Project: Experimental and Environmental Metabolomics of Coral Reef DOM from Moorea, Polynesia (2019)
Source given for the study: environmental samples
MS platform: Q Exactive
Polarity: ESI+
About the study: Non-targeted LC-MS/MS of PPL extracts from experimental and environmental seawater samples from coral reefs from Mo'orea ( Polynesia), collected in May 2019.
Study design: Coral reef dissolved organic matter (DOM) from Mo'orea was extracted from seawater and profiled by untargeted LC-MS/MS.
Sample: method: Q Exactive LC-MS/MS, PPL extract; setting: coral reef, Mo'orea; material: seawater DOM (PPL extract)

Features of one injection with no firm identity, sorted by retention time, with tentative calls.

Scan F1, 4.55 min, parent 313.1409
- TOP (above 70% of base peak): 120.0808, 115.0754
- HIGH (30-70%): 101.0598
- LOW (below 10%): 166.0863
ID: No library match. No confident formula. Small ions: 166.0863 C9H12NO2+, 120.0808 C8H10N+, 115.0754 C6H11O2+, 101.0598 C5H9O2+. Often a marker: 120.0808 (phenylalanine immonium); isomers are possible.

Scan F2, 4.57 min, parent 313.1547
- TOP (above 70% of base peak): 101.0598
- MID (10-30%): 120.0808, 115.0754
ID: Likely Phe-Phe, NC(Cc1ccccc1)C(=O)NC(Cc1ccccc1)C(=O)O or a close isomer (C18H20N2O3, [M+H]+). Likely class: Carboxylic acids and derivatives. (p = 0.89).
Assigned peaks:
  m/z 101.0598 C5H9O2+
  m/z 115.0754 C6H11O2+ loss of C12H10N2O
  m/z 120.0808 C8H10N+ loss of C10H11NO3
Ranked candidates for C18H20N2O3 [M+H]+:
  Phe-Phe, NC(Cc1ccccc1)C(=O)NC(Cc1ccccc1)C(=O)O, p=0.89
  not listed, p=0.11

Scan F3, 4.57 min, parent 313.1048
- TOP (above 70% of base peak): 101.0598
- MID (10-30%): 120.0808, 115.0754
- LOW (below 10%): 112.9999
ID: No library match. No confident formula. Small ions: 120.0808 C8H10N+, 115.0754 C6H11O2+, 101.0598 C5H9O2+. Often a marker: 120.0808 (phenylalanine immonium); isomers are possible.

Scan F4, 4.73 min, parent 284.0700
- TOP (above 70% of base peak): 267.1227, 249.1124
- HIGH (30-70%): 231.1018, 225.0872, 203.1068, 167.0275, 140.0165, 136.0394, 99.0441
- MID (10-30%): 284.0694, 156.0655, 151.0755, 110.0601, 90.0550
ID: C11H14N3O4S+; most likely C11H13N3O4S as [M+H]+. No structure assigned. Likely class: Carboxylic acids and derivatives. A better scan would help confirm this. (p = 0.90).
Assigned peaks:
  m/z 90.0550 C3H8NO2+ loss of C8H6N2O2S
  m/z 99.0441 C5H7O2+ loss of C6H7N3O2S
  m/z 110.0601 C6H8NO+ loss of C5H6N2O3S
  m/z 136.0394 C7H6NO2+ loss of C4H8N2O2S
  m/z 140.0165 C6H6NOS+ loss of C5H8N2O3
  m/z 151.0755 C9H11O2+ loss of C2H3N3O2S
  m/z 156.0655 C7H10NO3+ loss of C4H4N2OS
  m/z 167.0275 C7H7N2OS+ loss of C4H7NO3
  m/z 225.0872 C10H13N2O4+ loss of CHNS
  m/z 284.0694 C11H14N3O4S+ precursor

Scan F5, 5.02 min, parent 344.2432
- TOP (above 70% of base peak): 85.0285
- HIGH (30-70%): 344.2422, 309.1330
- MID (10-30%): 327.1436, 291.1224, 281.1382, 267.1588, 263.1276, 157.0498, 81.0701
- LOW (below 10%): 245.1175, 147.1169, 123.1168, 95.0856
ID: Ion formula probably C18H34NO5+. (p = 0.88).
Assigned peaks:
  m/z 81.0701 C6H9+
  m/z 85.0285 C4H5O2+
  m/z 95.0856 C7H11+
  m/z 123.1168 C9H15+
  m/z 147.1169 C11H15+ loss of C7H19NO5
  m/z 157.0498 C7H9O4+ loss of C11H25NO
  m/z 267.1588 C15H23O4+ loss of C3H11NO
  m/z 344.2422 C18H34NO5+ precursor

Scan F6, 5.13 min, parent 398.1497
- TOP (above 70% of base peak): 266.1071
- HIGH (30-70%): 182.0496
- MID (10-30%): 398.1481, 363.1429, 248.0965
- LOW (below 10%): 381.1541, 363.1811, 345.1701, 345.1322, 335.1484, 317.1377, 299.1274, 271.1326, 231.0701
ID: [M+H]+ of C16H23N5O5S; a weak lead is 2-Methylthioribosyl-trans-zeatin, CSc1nc(NCC=C(C)CO)c2ncn(C3OC(CO)C(O)C3O)c2n1 or something close to it. (p = 0.51).
Assigned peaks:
  m/z 182.0496 C6H8N5S+
  m/z 231.0701 C11H11N4S+ loss of C5H13NO5
  m/z 248.0965 C11H14N5S+ loss of C5H10O5
  m/z 266.1071 C11H16N5OS+ loss of C5H8O4
  m/z 398.1481 C16H24N5O5S+ precursor
Ranked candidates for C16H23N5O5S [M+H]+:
  2-Methylthioribosyl-trans-zeatin, CSc1nc(NCC=C(C)CO)c2ncn(C3OC(CO)C(O)C3O)c2n1, p=0.27
  not listed, p=0.73

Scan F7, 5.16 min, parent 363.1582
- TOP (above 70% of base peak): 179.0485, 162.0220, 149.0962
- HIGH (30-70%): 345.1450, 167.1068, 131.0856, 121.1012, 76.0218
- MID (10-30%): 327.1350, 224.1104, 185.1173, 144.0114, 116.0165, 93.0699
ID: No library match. Candidate ion formulas, none certain: C15H27N2O6S+, score 0.77. The first would be C15H26N2O6S as [M+H]+. If C15H27N2O6S+: peaks explained: 224.1104 C12H18NOS+, 185.1173 C10H17O3+, 167.1068 C10H15O2+, 162.0220 C5H8NO3S+, 149.0962 C10H13O+, 144.0114 C5H6NO2S+, 131.0856 C10H11+, 116.0165 C4H6NOS+, 93.0699 C7H9+, 76.0218 C2H6NS+.

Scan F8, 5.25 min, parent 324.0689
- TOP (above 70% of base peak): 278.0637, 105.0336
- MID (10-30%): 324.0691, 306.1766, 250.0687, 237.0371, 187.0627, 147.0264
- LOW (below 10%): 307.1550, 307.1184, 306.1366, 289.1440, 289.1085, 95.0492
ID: C18H14NO3S+; most likely C18H13NO3S as [M+H]+. No structure assigned. (p = 0.83).
Assigned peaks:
  m/z 95.0492 C6H7O+
  m/z 105.0336 C7H5O+
  m/z 147.0264 C9H7S+ loss of C9H7NO3
  m/z 187.0627 C11H9NO2+•
  m/z 237.0371 C15H9OS+ loss of C3H5NO2
  m/z 250.0687 C16H12NS+ loss of C2H2O3
  m/z 278.0637 C17H12NOS+ loss of CH2O2
  m/z 324.0691 C18H14NO3S+ precursor

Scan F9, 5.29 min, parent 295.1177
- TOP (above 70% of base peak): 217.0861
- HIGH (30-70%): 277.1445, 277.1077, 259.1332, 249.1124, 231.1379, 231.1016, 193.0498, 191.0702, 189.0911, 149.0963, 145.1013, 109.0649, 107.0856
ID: C15H19O6+; most likely C15H18O6 as [M+H]+. No structure assigned. (p = 0.83).
Assigned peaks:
  m/z 107.0856 C8H11+ loss of C7H8O6
  m/z 109.0649 C7H9O+ loss of C8H10O5
  m/z 145.1013 C11H13+ loss of C4H6O6
  m/z 149.0963 C10H13O+ loss of C5H6O5
  m/z 189.0911 C12H13O2+ loss of C3H6O4
  m/z 191.0702 C11H11O3+ loss of C4H8O3
  m/z 193.0498 C10H9O4+ loss of C5H10O2
  m/z 217.0861 C13H13O3+ loss of C2H6O3
  m/z 231.1016 C14H15O3+ loss of CH2O2 + H2O
  m/z 249.1124 C14H17O4+ loss of CH2O2
  m/z 277.1077 C15H17O5+ loss of H2O

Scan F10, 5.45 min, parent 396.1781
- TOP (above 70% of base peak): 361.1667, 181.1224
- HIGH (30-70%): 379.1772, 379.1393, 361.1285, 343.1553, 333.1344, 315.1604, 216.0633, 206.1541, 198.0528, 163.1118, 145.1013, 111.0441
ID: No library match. No confident formula. Small ions: 163.1118 C11H15O+, 145.1013 C11H13+, 111.0441 C6H7O2+.

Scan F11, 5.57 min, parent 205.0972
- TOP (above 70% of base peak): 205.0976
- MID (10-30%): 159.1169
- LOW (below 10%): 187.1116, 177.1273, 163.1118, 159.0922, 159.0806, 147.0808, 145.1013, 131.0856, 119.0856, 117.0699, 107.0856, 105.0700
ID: C11H13N2O2+; most likely C11H12N2O2 as [M+H]+. No structure assigned. (p = 0.74).
Assigned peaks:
  m/z 105.0700 C8H9+ loss of C3H4N2O2
  m/z 107.0856 C8H11+ loss of C3H2N2O2
  m/z 117.0699 C9H9+ loss of C2H4N2O2
  m/z 119.0856 C9H11+ loss of C2H2N2O2
  m/z 131.0856 C10H11+ loss of CH2N2O2
  m/z 147.0808 C10H11O+ loss of CH2N2O
  m/z 159.0922 C10H11N2+ loss of CH2O2
  m/z 205.0976 C11H13N2O2+ precursor

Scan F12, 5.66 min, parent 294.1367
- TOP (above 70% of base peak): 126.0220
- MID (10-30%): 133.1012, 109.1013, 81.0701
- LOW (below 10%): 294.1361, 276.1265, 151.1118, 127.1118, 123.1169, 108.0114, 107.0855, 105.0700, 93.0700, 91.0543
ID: A weak lead: FA 10:1;O amide of taurine, C12H23NO5S, [M+H]+. (p = 0.53).
Assigned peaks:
  m/z 81.0701 C6H9+
  m/z 105.0700 C8H9+ loss of C4H15NO5S
  m/z 107.0855 C8H11+ loss of C4H13NO5S
  m/z 108.0114 C2H6NO2S+ loss of C10H18O3
  m/z 109.1013 C8H13+ loss of C4H11NO5S
  m/z 123.1169 C9H15+ loss of C3H9NO5S
  m/z 126.0220 C2H8NO3S+ loss of C10H16O2
  m/z 127.1118 C8H15O+ loss of C4H9NO4S
  m/z 133.1012 C10H13+ loss of C2H11NO5S
  m/z 151.1118 C10H15O+ loss of C2H9NO4S
  m/z 276.1265 C12H22NO4S+ loss of H2O
  m/z 294.1361 C12H24NO5S+ precursor

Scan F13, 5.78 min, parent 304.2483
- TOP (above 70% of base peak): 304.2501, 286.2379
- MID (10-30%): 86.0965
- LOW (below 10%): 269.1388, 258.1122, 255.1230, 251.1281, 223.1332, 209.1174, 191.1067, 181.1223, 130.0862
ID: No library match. Candidate ion formulas, none certain: C16H34NO4+, score 0.93. The first would be C16H33NO4 as [M+H]+. If C16H34NO4+: fragment formulas: 286.2379 C16H32NO3+, 86.0965 C5H12N+. Neutral losses: H2O to 286.2379.

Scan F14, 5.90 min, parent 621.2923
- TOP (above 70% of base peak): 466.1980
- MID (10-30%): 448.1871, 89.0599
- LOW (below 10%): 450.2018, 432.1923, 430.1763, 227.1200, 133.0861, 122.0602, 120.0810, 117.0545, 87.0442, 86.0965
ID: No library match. Candidate ion formulas, none certain: C33H41N4O8+, score 0.15. Small ions: 133.0861 C6H13O3+, 122.0602 C7H8NO+, 89.0599 C4H9O2+.

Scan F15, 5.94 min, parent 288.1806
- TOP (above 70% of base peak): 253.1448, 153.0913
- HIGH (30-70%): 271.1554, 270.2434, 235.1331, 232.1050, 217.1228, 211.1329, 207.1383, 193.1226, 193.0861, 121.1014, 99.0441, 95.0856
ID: Ion formula C14H26NO5+; adduct and structure open. (p = 0.99).
Assigned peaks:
  m/z 95.0856 C7H11+ loss of C7H15NO5
  m/z 99.0441 C5H7O2+ loss of C9H19NO3
  m/z 153.0913 C9H13O2+ loss of C5H13NO3
  m/z 193.0861 C11H13O3+ loss of C3H13NO2
  m/z 193.1226 C12H17O2+ loss of C2H9NO3
  m/z 207.1383 C13H19O2+ loss of CH7NO3
  m/z 211.1329 C12H19O3+ loss of C2H7NO2
  m/z 217.1228 C14H17O2+ loss of H9NO3
  m/z 235.1331 C14H19O3+ loss of 2 H2O + NH3

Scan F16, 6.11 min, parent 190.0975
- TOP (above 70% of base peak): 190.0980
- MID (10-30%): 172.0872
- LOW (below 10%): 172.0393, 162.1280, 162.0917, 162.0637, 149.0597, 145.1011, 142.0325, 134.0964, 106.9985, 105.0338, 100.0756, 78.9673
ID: C10H12N3O+; most likely C10H11N3O as [M+H]+. No structure assigned.

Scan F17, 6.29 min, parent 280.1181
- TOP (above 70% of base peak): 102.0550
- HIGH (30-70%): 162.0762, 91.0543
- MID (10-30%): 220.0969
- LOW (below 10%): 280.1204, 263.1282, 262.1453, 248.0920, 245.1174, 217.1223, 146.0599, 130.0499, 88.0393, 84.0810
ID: [M+H]+ of C14H17NO5; best candidate, uncertain: dimethyl (2R)-2-[(2-phenylacetyl)amino]butanedioate, COC(=O)CC(NC(=O)Cc1ccccc1)C(=O)OC. Likely class: Carboxylic acids and derivatives. (p = 0.54).
Assigned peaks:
  m/z 88.0393 C3H6NO2+ loss of C11H12O3
  m/z 91.0543 C7H7+ loss of C7H11NO5
  m/z 102.0550 C4H8NO2+ loss of C10H10O3
  m/z 146.0599 C9H8NO+ loss of C5H10O4
  m/z 162.0762 C6H12NO4+ loss of C8H6O
  m/z 220.0969 C12H14NO3+ loss of C2H4O2
  m/z 248.0920 C13H14NO4+ loss of CH4O
  m/z 280.1204 C14H18NO5+ precursor
Ranked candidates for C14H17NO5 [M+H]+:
  dimethyl (2R)-2-[(2-phenylacetyl)amino]butanedioate, COC(=O)CC(NC(=O)Cc1ccccc1)C(=O)OC, p=0.54
  not listed, p=0.46

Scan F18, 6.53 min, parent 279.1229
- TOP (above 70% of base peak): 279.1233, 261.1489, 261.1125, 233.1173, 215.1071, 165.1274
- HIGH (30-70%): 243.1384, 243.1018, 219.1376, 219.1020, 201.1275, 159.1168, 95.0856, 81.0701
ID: Ion formula C15H19O5+; adduct and structure open. (p = 1.00).
Assigned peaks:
  m/z 81.0701 C6H9+ loss of C9H10O5
  m/z 95.0856 C7H11+ loss of C8H8O5
  m/z 159.1168 C12H15+ loss of C3H4O5
  m/z 165.1274 C11H17O+ loss of C4H2O4
  m/z 201.1275 C14H17O+ loss of CH2O4
  m/z 215.1071 C14H15O2+ loss of CH2O2 + H2O
  m/z 219.1020 C13H15O3+ loss of C2H4O2
  m/z 233.1173 C14H17O3+ loss of CH2O2
  m/z 243.1018 C15H15O3+ loss of 2 H2O
  m/z 261.1125 C15H17O4+ loss of H2O
  m/z 279.1233 C15H19O5+ precursor

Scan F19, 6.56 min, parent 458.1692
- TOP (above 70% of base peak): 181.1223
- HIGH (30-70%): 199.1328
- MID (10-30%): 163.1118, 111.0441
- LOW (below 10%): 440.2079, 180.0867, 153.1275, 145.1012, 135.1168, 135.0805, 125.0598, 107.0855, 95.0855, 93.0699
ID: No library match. Candidate ion formulas, none certain: C17H32NO11S+, score 0.26. Small ions: 163.1118 C11H15O+, 145.1012 C11H13+, 135.1168 C10H15+, 125.0598 C7H9O2+, 111.0441 C6H7O2+.

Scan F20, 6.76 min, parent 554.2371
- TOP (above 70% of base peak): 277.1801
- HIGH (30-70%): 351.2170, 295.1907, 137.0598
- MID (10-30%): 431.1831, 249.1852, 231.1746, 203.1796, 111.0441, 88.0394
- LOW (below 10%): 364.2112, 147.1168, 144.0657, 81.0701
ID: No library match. Candidate ion formulas, none certain: C23H41NO12P+, score 0.64. If C23H41NO12P+: fragments: 431.1831 C20H32O8P+, 364.2112 C20H30NO5+, 351.2170 C20H31O5+, 295.1907 C17H27O4+, 277.1801 C17H25O3+, 249.1852 C16H25O2+, 231.1746 C16H23O+, 203.1796 C15H23+, 147.1168 C11H15+, 144.0657 C6H10NO3+, 137.0598 C8H9O2+, 111.0441 C6H7O2+, 88.0394 C3H6NO2+, 81.0701 C6H9+.

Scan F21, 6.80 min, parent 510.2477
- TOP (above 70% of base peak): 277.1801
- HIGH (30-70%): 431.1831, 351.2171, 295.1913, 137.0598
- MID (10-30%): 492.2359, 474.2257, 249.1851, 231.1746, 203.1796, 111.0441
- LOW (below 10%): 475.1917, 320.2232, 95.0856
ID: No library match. No confident formula. Neutral losses: 2 H2O to 474.2257. Small ions: 137.0598 C8H9O2+, 111.0441 C6H7O2+, 95.0856 C7H11+.

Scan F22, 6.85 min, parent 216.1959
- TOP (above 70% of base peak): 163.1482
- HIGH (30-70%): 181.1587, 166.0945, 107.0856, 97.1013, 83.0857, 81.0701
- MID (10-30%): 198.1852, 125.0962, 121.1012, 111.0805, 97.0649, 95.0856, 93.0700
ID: C12H26NO2+; most likely C12H25NO2 as [M+H]+. No structure assigned. (p = 0.89).
Assigned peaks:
  m/z 81.0701 C6H9+ loss of C6H17NO2
  m/z 83.0857 C6H11+ loss of C6H15NO2
  m/z 93.0700 C7H9+ loss of C5H17NO2
  m/z 95.0856 C7H11+ loss of C5H15NO2
  m/z 97.0649 C6H9O+ loss of C6H17NO
  m/z 97.1013 C7H13+ loss of C5H13NO2
  m/z 107.0856 C8H11+ loss of C4H15NO2
  m/z 111.0805 C7H11O+ loss of C5H15NO
  m/z 163.1482 C12H19+ loss of 2 H2O + NH3
  m/z 181.1587 C12H21O+ loss of H2O + NH3
  m/z 198.1852 C12H24NO+ loss of H2O
Ranked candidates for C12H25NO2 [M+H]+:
  12-hydroxydodecanamide, NC(=O)CCCCCCCCCCCO, p=0.16
  12-Aminododecanoic acid, NCCCCCCCCCCCC(=O)O, p=0.04
  not listed, p=0.80

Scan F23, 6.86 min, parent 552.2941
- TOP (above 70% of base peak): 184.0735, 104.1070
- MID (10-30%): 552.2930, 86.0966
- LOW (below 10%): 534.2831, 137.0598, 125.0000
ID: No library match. Candidate ion formulas, none certain: C25H47NO10P+, score 0.65. The first would be C25H46NO10P as [M+H]+. If C25H47NO10P+: assigned ions: 534.2831 C25H45NO9P+, 184.0735 C5H15NO4P+, 125.0000 C2H6O4P+, 104.1070 C5H14NO+, 86.0966 C5H12N+.

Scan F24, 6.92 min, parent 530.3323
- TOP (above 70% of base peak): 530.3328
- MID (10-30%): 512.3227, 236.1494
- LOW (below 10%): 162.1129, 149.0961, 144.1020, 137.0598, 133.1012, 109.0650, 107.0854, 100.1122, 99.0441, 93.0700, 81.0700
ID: C27H48NO9+; most likely C27H47NO9 as [M+H]+. No structure assigned. A better scan would help confirm this. (p = 0.78).
Assigned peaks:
  m/z 81.0700 C6H9+
  m/z 93.0700 C7H9+
  m/z 99.0441 C5H7O2+
  m/z 100.1122 C6H14N+
  m/z 107.0854 C8H11+
  m/z 109.0650 C7H9O+
  m/z 133.1012 C10H13+
  m/z 137.0598 C8H9O2+
  m/z 144.1020 C7H14NO2+
  m/z 149.0961 C10H13O+
  m/z 162.1129 C7H16NO3+
  m/z 236.1494 C10H22NO5+
  m/z 512.3227 C27H46NO8+ loss of H2O
  m/z 530.3328 C27H48NO9+ precursor

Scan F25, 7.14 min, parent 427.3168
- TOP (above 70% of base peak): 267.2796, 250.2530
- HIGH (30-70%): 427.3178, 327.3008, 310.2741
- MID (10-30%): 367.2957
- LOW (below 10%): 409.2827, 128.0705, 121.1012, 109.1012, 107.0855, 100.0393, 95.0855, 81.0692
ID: Ion formula probably C23H43N2O5+. (p = 0.77).
Assigned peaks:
  m/z 250.2530 C17H32N+ loss of C6H11NO5
  m/z 267.2796 C17H35N2+ loss of C6H8O5
  m/z 310.2741 C19H36NO2+ loss of C4H7NO3
  m/z 327.3008 C19H39N2O2+ loss of C4H4O3
  m/z 367.2957 C21H39N2O3+ loss of C2H4O2
  m/z 427.3178 C23H43N2O5+ precursor

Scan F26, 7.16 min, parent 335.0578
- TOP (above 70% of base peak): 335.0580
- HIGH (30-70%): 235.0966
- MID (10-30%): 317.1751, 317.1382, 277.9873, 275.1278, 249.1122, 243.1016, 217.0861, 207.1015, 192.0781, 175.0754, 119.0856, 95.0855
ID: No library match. No confident formula. Small ions: 119.0856 C9H11+, 95.0855 C7H11+.

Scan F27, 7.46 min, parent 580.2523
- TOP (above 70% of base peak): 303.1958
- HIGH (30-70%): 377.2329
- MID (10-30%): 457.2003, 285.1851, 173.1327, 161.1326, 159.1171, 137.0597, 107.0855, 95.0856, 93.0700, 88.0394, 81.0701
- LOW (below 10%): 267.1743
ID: Ion formula probably C25H43NO12P+. (p = 0.59).
Assigned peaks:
  m/z 81.0701 C6H9+
  m/z 88.0394 C3H6NO2+
  m/z 93.0700 C7H9+
  m/z 95.0856 C7H11+
  m/z 107.0855 C8H11+
  m/z 137.0597 C8H9O2+
  m/z 159.1171 C12H15+
  m/z 161.1326 C12H17+
  m/z 173.1327 C13H17+
  m/z 267.1743 C19H23O+
  m/z 285.1851 C19H25O2+
  m/z 303.1958 C19H27O3+
  m/z 377.2329 C22H33O5+
  m/z 457.2003 C22H34O8P+ loss of C3H9NO4

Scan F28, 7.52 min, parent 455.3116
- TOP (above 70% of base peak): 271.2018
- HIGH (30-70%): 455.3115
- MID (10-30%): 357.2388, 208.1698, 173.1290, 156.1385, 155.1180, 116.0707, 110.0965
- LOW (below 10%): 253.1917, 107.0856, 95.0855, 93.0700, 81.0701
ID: C24H43N2O6+; most likely C24H42N2O6 as [M+H]+. No structure assigned. (p = 0.79).
Assigned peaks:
  m/z 81.0701 C6H9+
  m/z 93.0700 C7H9+
  m/z 95.0855 C7H11+
  m/z 107.0856 C8H11+
  m/z 110.0965 C7H12N+
  m/z 116.0707 C5H10NO2+
  m/z 155.1180 C8H15N2O+
  m/z 156.1385 C9H18NO+
  m/z 173.1290 C8H17N2O2+
  m/z 208.1698 C13H22NO+
  m/z 253.1917 C14H25N2O2+
  m/z 271.2018 C14H27N2O3+ loss of C10H16O3
  m/z 357.2388 C18H33N2O5+ loss of C6H10O
  m/z 455.3115 C24H43N2O6+ precursor

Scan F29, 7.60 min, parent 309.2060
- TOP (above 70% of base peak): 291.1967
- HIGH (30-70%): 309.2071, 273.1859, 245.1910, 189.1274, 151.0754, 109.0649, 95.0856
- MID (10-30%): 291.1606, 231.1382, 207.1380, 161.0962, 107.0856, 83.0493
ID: Ion formula C18H29O4+; adduct and structure open. (p = 1.00).
Assigned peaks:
  m/z 83.0493 C5H7O+
  m/z 95.0856 C7H11+
  m/z 107.0856 C8H11+
  m/z 109.0649 C7H9O+
  m/z 151.0754 C9H11O2+ loss of C9H18O2
  m/z 161.0962 C11H13O+ loss of C7H16O3
  m/z 189.1274 C13H17O+ loss of C5H12O3
  m/z 207.1380 C13H19O2+ loss of C5H10O2
  m/z 231.1382 C15H19O2+ loss of C3H10O2
  m/z 245.1910 C17H25O+ loss of CH2O2 + H2O
  m/z 273.1859 C18H25O2+ loss of 2 H2O
  m/z 309.2071 C18H29O4+ precursor
